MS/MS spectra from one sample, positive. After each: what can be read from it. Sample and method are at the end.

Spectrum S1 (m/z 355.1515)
Large: 355.1514 [C19H24NaO5+ precursor], 185.0209 [C9H6NaO3+] | Medium: 193.1193 [C10H18NaO2+] | Small: 194.1284, 163.0381, 125.0570 [C5H10NaO2+], 203.0302 [C9H8NaO4+], 186.0236, 255.0157, 126.0630, 237.0065, 245.1051, 209.0257, 353.2287, 200.0220, 164.0429, 195.0620, 184.0122, 193.0926, 107.0845, 227.0956
Best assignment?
Tentatively Marmin, CC(=CCOc1ccc2ccc(=O)oc2c1)CCC(O)C(C)(C)O (C19H24O5, [M+Na]+). Class: Coumarins and derivatives. Retention time: 5.2 min.
Structure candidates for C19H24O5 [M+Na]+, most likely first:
0.67 Marmin, CC(=CCOc1ccc2ccc(=O)oc2c1)CCC(O)C(C)(C)O
0.33 none of these

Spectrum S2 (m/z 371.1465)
Large: 371.1458 [C19H24NaO6+ precursor], 147.0432 [C9H7O2+], 142.0584, 177.0549 [C10H9O3+] | Medium: 210.1199, 209.1130, 141.0498, 185.0198 [C9H6NaO3+], 145.0285 [C9H5O2+], 125.0569 [C5H10NaO2+], 253.0846 [C16H13O3+], 134.9928 [C3H3O6+], 179.0687 | Small: 163.0418, 151.0715, 148.0502
Annotation?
C19H24NaO6+; most likely C19H24O6 as [M+Na]+. No structure assigned. Retention time: 4.8 min.

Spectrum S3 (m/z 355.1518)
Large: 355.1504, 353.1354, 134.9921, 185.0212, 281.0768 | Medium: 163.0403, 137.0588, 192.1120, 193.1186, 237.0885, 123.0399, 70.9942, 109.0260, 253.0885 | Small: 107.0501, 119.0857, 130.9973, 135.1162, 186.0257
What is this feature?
Ion formula probably C19H24NaO5+. Retention time: 5.3 min.

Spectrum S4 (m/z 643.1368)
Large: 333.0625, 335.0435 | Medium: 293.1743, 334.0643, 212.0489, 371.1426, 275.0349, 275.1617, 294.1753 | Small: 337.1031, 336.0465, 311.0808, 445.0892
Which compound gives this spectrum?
Ion formula probably C24H28N8NaO8S2+. A better scan would help confirm this. Retention time: 4.4 min.

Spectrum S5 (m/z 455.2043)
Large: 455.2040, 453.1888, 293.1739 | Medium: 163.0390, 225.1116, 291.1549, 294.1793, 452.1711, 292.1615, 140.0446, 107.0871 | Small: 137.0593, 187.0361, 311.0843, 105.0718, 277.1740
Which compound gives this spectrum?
Ion formula probably C24H32NaO7+. Retention time: 5.4 min.

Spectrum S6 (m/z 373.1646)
Large: 147.0437 [C9H7O2+], 177.0550 [C10H9O3+], 145.0283 [C9H5O2+] | Medium: 179.0683, 148.0473, 119.0487 [C8H7O+], 163.0400, 149.0565 | Small: 117.0321, 178.0571
What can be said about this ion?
Ion formula probably C21H25O6+. Retention time: 5.1 min.
Structure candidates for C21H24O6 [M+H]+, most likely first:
0.43 COc1cc(C=CC(=O)CC(=O)C=CC2CC=C(O)C(OC)C2)ccc1O
0.03 COC1=CC2OC(C)(C)C(O)CC2C(O)=C1C(=O)C=Cc1ccc(O)cc1
0.54 none of these

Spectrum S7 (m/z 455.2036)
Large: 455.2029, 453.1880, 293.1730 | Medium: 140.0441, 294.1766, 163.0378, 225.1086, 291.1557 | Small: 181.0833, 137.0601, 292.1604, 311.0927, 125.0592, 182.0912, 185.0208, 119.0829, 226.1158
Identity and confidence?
Ion formula probably C24H32NaO7+. Retention time: 5.3 min.

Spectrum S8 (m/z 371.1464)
Large: 371.1452 [C19H24NaO6+ precursor] | Medium: 185.0213 [C9H6NaO3+], 163.0390, 141.0520 [C5H10NaO3+], 210.1219, 151.0711, 209.1146 [C10H18NaO3+], 142.0616 | Small: 253.0796, 177.0557
Best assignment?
Ion formula probably C19H24NaO6+. Retention time: 4.6 min.

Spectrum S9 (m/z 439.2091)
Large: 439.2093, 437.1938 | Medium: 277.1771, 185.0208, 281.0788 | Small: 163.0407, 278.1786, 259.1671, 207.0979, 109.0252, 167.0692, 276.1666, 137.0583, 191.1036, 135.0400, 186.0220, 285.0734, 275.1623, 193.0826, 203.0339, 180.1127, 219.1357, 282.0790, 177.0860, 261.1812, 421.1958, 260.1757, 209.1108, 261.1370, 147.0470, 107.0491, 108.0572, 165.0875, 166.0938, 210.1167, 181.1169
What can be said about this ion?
C24H32NaO6+; most likely C24H32O6 as [M+Na]+. No structure assigned. Retention time: 5.4 min.

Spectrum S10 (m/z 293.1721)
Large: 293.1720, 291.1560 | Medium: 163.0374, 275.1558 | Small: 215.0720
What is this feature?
Ion formula probably C15H26NaO4+. Retention time: 4.3 min.

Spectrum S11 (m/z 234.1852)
Large: 160.1116 [C11H14N+ (C4H10O lost)], 216.1738 [C15H22N+ (H2O lost)], 146.0963 [C10H12N+ (C5H12O lost)], 174.1261, 161.1198 [C11H15N+•], 234.1855 [C15H24NO+ precursor] | Medium: 144.0824, 217.1795, 147.1014, 145.0903, 132.0815, 201.1521, 158.0945, 135.0990 | Small: 200.1398, 131.0872
Annotation?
Ion formula probably C15H24NO+. This spectrum alone may not be enough to confirm it. Retention time: 3.7 min.

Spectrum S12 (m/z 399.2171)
Large: 179.0335 [C9H7O4+], 163.0380, 180.0378 | Medium: 147.1162 [C11H15+], 135.0429 [C8H7O2+], 93.0683, 199.1503, 203.1832, 157.1007 [C12H13+], 159.1155 [C12H15+], 164.0420, 105.0722, 109.1018 [C8H13+], 107.0814, 133.0268, 91.0548 [C7H7+], 121.1011 [C9H13+] | Small: 177.0559, 151.0345, 123.0437 [C7H7O2+], 145.0997
What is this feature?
Ion formula probably C24H31O5+. Retention time: 5.1 min.

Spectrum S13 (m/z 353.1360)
Large: 185.0213 [C9H6NaO3+], 163.0387, 353.1358 [C19H22NaO5+ precursor], 351.2085, 193.1193 | Medium: 192.1114, 194.1264, 164.0440, 186.0264, 137.0602 [C8H9O2+], 203.0281, 153.1287, 269.1050
What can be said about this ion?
C19H22NaO5+; most likely C19H22O5 as [M+Na]+. No structure assigned. Retention time: 5.2 min.
Structure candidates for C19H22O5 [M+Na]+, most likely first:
0.13 CC(=CCOc1ccc2ccc(=O)oc2c1)CC=CC(C)(C)OO
0.04 CC(=CCOc1ccc2ccc(=O)oc2c1)CCC(=O)C(C)(C)O
0.83 none of these

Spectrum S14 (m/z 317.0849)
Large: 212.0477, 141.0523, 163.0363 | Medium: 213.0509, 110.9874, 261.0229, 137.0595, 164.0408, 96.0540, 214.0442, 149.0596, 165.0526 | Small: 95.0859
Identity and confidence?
Neutral losses: C4H8 to 261.0229, C6H8O6 to 141.0523. Low-mass fragments fit 137.0595 C8H9O2+. No formula scored well. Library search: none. Retention time: 5.0 min.

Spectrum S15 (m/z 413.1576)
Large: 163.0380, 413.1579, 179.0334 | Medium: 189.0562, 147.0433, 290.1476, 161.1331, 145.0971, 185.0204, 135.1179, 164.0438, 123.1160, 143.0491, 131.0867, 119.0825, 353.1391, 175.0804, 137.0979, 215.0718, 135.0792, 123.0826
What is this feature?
Low-mass fragments fit 145.0971 C6H13N2O2+, 123.1160 C9H15+. No formula scored well. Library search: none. Retention time: 5.1 min.

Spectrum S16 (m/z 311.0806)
Large: 156.0763 [C6H10N3O2+], 156.0108 [C6H6NO2S+], 108.0441 [C6H6NO+] | Medium: 92.0494 [C6H6N+], 311.0802 [C12H15N4O4S+ precursor], 245.1027 [C12H13N4O2+ (H2O2S lost)], 154.0606 [C6H8N3O2+], 155.0688, 218.0229 [C6H8N3O4S+ (C6H7N lost)], 173.0585, 157.0789 | Small: 230.0794, 127.0495 [C5H7N2O2+], 141.0527, 125.0574, 110.0602, 157.0125, 109.0472
Identity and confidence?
[M+H]+ of C12H14N4O4S, probably Sulfadimethoxine, COc1cc(NS(=O)(=O)c2ccc(N)cc2)nc(OC)n1. Class: Benzene and substituted derivatives. Retention time: 4.4 min.
Structure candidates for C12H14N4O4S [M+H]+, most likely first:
0.79 Sulfadimethoxine, COc1cc(NS(=O)(=O)c2ccc(N)cc2)nc(OC)n1
0.09 sulphamoprine, COc1cc(OC)nc(NS(=O)(=O)c2ccc(N)cc2)n1
0.05 Sulfadoxine, COc1ncnc(NS(=O)(=O)c2ccc(N)cc2)c1OC
0.07 none of these

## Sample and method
Source given for the study: food metagenome
Mass spectrometer: maXis
Study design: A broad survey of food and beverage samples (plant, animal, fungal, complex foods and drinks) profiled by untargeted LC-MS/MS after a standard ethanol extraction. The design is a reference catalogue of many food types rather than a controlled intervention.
Extract: ethanol-water (19:1)
Setting: solid material, frozen
Method: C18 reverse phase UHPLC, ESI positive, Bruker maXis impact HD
Food category: food_source_plant
Material: Asafoetida_powder
Project: GFOP - Food - Beverage - Data set 1
Tags: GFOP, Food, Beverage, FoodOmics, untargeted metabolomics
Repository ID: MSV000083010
